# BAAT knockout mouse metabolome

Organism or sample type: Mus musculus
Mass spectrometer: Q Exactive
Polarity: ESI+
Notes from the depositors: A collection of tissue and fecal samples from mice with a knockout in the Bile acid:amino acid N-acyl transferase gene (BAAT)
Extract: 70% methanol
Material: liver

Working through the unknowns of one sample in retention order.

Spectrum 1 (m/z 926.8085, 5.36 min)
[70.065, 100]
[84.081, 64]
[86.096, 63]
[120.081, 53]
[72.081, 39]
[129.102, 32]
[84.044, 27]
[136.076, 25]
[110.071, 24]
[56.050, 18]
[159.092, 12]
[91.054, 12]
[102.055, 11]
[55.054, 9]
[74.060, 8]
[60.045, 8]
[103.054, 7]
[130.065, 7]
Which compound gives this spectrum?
Small ions: 159.092 C10H11N2+, 136.076 C8H10NO+, 130.065 C9H8N+, 110.071 C5H8N3+, 103.054 C8H7+, 102.055 C4H8NO2+, 91.054 C7H7+, 86.096 C5H12N+, 84.081 C5H10N+, 84.044 C4H6NO+, 74.060 C3H8NO+, 72.081 C4H10N+, 70.065 C4H8N+, 60.045 C2H6NO+, 56.050 C3H6N+, 55.054 C4H7+. Often a marker: 136.076 (tyrosine immonium), 110.071 (histidine immonium), 86.096 (leucine or isoleucine immonium); isomers are possible.

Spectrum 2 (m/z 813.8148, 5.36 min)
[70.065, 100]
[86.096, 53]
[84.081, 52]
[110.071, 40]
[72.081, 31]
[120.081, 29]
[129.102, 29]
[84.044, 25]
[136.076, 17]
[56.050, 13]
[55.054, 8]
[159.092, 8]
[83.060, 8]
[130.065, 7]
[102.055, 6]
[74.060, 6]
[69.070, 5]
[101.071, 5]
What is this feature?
Small ions: 159.092 C10H11N2+, 136.076 C8H10NO+, 130.065 C9H8N+, 110.071 C5H8N3+, 102.055 C4H8NO2+, 86.096 C5H12N+, 84.081 C5H10N+, 84.044 C4H6NO+, 83.060 C4H7N2+, 74.060 C3H8NO+, 72.081 C4H10N+, 70.065 C4H8N+, 69.070 C5H9+, 56.050 C3H6N+, 55.054 C4H7+. Often a marker: 136.076 (tyrosine immonium), 110.071 (histidine immonium), 86.096 (leucine or isoleucine immonium); isomers are possible.

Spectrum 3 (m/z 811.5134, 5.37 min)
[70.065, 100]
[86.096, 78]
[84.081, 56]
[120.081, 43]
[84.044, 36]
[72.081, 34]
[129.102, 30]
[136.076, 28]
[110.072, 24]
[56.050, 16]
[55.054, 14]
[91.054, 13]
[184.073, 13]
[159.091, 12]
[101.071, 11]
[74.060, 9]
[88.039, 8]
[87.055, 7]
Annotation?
Small ions: 159.091 C10H11N2+, 136.076 C8H10NO+, 101.071 C4H9N2O+, 91.054 C7H7+, 88.039 C3H6NO2+, 87.055 C3H7N2O+, 86.096 C5H12N+, 84.081 C5H10N+, 84.044 C4H6NO+, 74.060 C3H8NO+, 72.081 C4H10N+, 70.065 C4H8N+, 56.050 C3H6N+, 55.054 C4H7+. Often a marker: 136.076 (tyrosine immonium), 84.081 (lysine or pipecolate immonium), 84.044 (glutamate or glutamine fragment); isomers are possible.

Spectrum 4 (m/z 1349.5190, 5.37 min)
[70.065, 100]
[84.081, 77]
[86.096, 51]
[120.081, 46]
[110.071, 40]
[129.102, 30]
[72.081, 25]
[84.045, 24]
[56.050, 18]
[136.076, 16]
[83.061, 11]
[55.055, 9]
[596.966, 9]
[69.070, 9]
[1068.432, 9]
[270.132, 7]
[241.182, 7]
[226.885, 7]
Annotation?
Small ions: 136.076 C8H10NO+, 110.071 C5H8N3+, 86.096 C5H12N+, 84.081 C5H10N+, 84.045 C4H6NO+, 83.061 C4H7N2+, 72.081 C4H10N+, 70.065 C4H8N+, 69.070 C5H9+, 56.050 C3H6N+, 55.055 C4H7+. Often a marker: 136.076 (tyrosine immonium), 110.071 (histidine immonium), 86.096 (leucine or isoleucine immonium); isomers are possible.

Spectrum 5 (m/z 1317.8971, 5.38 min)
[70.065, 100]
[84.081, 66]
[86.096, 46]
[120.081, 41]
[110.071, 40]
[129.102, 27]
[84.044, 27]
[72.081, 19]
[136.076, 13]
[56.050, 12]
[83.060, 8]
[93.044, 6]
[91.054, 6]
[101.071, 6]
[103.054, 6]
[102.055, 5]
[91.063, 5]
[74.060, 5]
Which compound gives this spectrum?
Small ions: 136.076 C8H10NO+, 110.071 C5H8N3+, 103.054 C8H7+, 102.055 C4H8NO2+, 101.071 C4H9N2O+, 93.044 C5H5N2+, 91.054 C7H7+, 86.096 C5H12N+, 84.081 C5H10N+, 84.044 C4H6NO+, 83.060 C4H7N2+, 72.081 C4H10N+, 70.065 C4H8N+, 56.050 C3H6N+. Often a marker: 110.071 (histidine immonium), 86.096 (leucine or isoleucine immonium), 84.081 (lysine or pipecolate immonium); isomers are possible.

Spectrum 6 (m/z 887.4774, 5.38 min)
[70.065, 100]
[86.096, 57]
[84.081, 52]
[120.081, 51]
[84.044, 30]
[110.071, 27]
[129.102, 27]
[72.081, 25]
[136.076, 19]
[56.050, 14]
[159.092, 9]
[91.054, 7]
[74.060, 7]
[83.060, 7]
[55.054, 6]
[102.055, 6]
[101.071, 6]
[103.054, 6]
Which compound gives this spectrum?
Small ions: 159.092 C10H11N2+, 136.076 C8H10NO+, 110.071 C5H8N3+, 103.054 C8H7+, 102.055 C4H8NO2+, 101.071 C4H9N2O+, 91.054 C7H7+, 86.096 C5H12N+, 84.081 C5H10N+, 84.044 C4H6NO+, 83.060 C4H7N2+, 74.060 C3H8NO+, 72.081 C4H10N+, 70.065 C4H8N+, 56.050 C3H6N+, 55.054 C4H7+. Often a marker: 136.076 (tyrosine immonium), 110.071 (histidine immonium), 86.096 (leucine or isoleucine immonium); isomers are possible.

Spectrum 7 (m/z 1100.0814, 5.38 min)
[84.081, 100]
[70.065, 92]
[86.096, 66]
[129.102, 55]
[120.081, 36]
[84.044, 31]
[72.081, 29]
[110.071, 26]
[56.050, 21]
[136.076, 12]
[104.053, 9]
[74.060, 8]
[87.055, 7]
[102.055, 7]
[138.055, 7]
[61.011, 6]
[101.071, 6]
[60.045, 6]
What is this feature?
Small ions: 138.055 C7H8NO2+, 136.076 C8H10NO+, 110.071 C5H8N3+, 102.055 C4H8NO2+, 101.071 C4H9N2O+, 87.055 C3H7N2O+, 86.096 C5H12N+, 84.081 C5H10N+, 84.044 C4H6NO+, 74.060 C3H8NO+, 72.081 C4H10N+, 70.065 C4H8N+, 60.045 C2H6NO+, 56.050 C3H6N+. Often a marker: 110.071 (histidine immonium), 86.096 (leucine or isoleucine immonium), 84.081 (lysine or pipecolate immonium); isomers are possible.

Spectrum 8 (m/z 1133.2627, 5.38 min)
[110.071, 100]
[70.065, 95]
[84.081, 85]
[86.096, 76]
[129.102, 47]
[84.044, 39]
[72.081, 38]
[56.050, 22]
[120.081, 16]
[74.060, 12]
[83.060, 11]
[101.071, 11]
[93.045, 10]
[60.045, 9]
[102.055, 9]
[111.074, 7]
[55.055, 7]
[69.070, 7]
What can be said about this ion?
Small ions: 110.071 C5H8N3+, 102.055 C4H8NO2+, 101.071 C4H9N2O+, 93.045 C5H5N2+, 86.096 C5H12N+, 84.081 C5H10N+, 84.044 C4H6NO+, 83.060 C4H7N2+, 74.060 C3H8NO+, 72.081 C4H10N+, 70.065 C4H8N+, 69.070 C5H9+, 60.045 C2H6NO+, 56.050 C3H6N+, 55.055 C4H7+. Often a marker: 110.071 (histidine immonium), 86.096 (leucine or isoleucine immonium), 84.081 (lysine or pipecolate immonium); isomers are possible.

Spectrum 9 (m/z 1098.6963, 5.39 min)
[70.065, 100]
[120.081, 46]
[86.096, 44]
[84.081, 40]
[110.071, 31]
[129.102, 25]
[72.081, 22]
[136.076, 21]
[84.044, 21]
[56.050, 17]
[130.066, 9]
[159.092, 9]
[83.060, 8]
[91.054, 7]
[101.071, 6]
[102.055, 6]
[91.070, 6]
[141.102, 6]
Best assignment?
Small ions: 159.092 C10H11N2+, 141.102 C7H13N2O+, 136.076 C8H10NO+, 130.066 C9H8N+, 110.071 C5H8N3+, 102.055 C4H8NO2+, 101.071 C4H9N2O+, 91.054 C7H7+, 86.096 C5H12N+, 84.081 C5H10N+, 84.044 C4H6NO+, 83.060 C4H7N2+, 72.081 C4H10N+, 70.065 C4H8N+, 56.050 C3H6N+. Often a marker: 136.076 (tyrosine immonium), 110.071 (histidine immonium), 86.096 (leucine or isoleucine immonium); isomers are possible.

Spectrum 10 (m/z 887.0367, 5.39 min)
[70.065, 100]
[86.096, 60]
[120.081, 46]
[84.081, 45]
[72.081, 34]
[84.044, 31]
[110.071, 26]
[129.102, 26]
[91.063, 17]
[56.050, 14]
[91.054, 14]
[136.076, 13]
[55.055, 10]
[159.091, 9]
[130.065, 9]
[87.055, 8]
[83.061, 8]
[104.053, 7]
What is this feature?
Small ions: 159.091 C10H11N2+, 136.076 C8H10NO+, 130.065 C9H8N+, 110.071 C5H8N3+, 91.054 C7H7+, 87.055 C3H7N2O+, 86.096 C5H12N+, 84.081 C5H10N+, 84.044 C4H6NO+, 83.061 C4H7N2+, 72.081 C4H10N+, 70.065 C4H8N+, 56.050 C3H6N+, 55.055 C4H7+. Often a marker: 110.071 (histidine immonium), 86.096 (leucine or isoleucine immonium), 84.081 (lysine or pipecolate immonium); isomers are possible.

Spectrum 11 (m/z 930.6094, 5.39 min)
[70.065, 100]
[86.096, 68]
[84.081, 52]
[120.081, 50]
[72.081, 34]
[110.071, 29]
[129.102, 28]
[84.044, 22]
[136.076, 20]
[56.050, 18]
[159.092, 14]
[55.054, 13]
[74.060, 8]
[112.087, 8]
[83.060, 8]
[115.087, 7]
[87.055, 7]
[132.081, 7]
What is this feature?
Small ions: 159.092 C10H11N2+, 136.076 C8H10NO+, 132.081 C9H10N+, 115.087 C5H11N2O+, 112.087 C5H10N3+, 110.071 C5H8N3+, 87.055 C3H7N2O+, 86.096 C5H12N+, 84.081 C5H10N+, 84.044 C4H6NO+, 83.060 C4H7N2+, 74.060 C3H8NO+, 72.081 C4H10N+, 70.065 C4H8N+, 56.050 C3H6N+, 55.054 C4H7+. Often a marker: 136.076 (tyrosine immonium), 110.071 (histidine immonium), 86.096 (leucine or isoleucine immonium); isomers are possible.

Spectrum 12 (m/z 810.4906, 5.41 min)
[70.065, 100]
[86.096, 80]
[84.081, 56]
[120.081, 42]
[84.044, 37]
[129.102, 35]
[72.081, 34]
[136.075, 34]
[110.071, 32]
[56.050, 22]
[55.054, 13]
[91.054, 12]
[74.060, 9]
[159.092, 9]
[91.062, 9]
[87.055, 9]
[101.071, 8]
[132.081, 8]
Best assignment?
Small ions: 159.092 C10H11N2+, 136.075 C8H10NO+, 132.081 C9H10N+, 110.071 C5H8N3+, 101.071 C4H9N2O+, 91.054 C7H7+, 87.055 C3H7N2O+, 86.096 C5H12N+, 84.081 C5H10N+, 84.044 C4H6NO+, 74.060 C3H8NO+, 72.081 C4H10N+, 70.065 C4H8N+, 56.050 C3H6N+, 55.054 C4H7+. Often a marker: 136.075 (tyrosine immonium), 110.071 (histidine immonium), 84.081 (lysine or pipecolate immonium); isomers are possible.

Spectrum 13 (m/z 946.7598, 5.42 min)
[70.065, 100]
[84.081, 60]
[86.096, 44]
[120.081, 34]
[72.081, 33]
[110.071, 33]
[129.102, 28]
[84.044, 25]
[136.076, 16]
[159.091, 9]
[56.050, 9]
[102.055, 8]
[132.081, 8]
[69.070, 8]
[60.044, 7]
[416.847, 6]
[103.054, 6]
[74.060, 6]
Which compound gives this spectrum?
Small ions: 159.091 C10H11N2+, 136.076 C8H10NO+, 132.081 C9H10N+, 110.071 C5H8N3+, 103.054 C8H7+, 102.055 C4H8NO2+, 86.096 C5H12N+, 84.081 C5H10N+, 84.044 C4H6NO+, 74.060 C3H8NO+, 72.081 C4H10N+, 70.065 C4H8N+, 69.070 C5H9+, 60.044 C2H6NO+, 56.050 C3H6N+. Often a marker: 136.076 (tyrosine immonium), 110.071 (histidine immonium), 86.096 (leucine or isoleucine immonium); isomers are possible.

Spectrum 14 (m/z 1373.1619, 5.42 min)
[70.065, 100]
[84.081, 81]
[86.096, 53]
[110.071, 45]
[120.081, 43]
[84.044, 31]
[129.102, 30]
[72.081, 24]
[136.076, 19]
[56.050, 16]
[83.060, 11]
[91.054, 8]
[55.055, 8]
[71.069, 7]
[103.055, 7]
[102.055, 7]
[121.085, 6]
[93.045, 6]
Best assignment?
Small ions: 136.076 C8H10NO+, 110.071 C5H8N3+, 103.055 C8H7+, 102.055 C4H8NO2+, 93.045 C5H5N2+, 91.054 C7H7+, 86.096 C5H12N+, 84.081 C5H10N+, 84.044 C4H6NO+, 83.060 C4H7N2+, 72.081 C4H10N+, 70.065 C4H8N+, 56.050 C3H6N+, 55.055 C4H7+. Often a marker: 136.076 (tyrosine immonium), 110.071 (histidine immonium), 86.096 (leucine or isoleucine immonium); isomers are possible.

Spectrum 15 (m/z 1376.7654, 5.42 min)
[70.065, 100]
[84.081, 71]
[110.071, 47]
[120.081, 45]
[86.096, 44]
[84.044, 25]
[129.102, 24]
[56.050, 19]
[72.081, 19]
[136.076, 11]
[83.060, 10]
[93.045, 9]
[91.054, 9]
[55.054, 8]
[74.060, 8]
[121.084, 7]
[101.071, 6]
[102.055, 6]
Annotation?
Small ions: 136.076 C8H10NO+, 110.071 C5H8N3+, 102.055 C4H8NO2+, 101.071 C4H9N2O+, 93.045 C5H5N2+, 91.054 C7H7+, 86.096 C5H12N+, 84.081 C5H10N+, 84.044 C4H6NO+, 83.060 C4H7N2+, 74.060 C3H8NO+, 72.081 C4H10N+, 70.065 C4H8N+, 56.050 C3H6N+, 55.054 C4H7+. Often a marker: 110.071 (histidine immonium), 86.096 (leucine or isoleucine immonium), 84.081 (lysine or pipecolate immonium); isomers are possible.
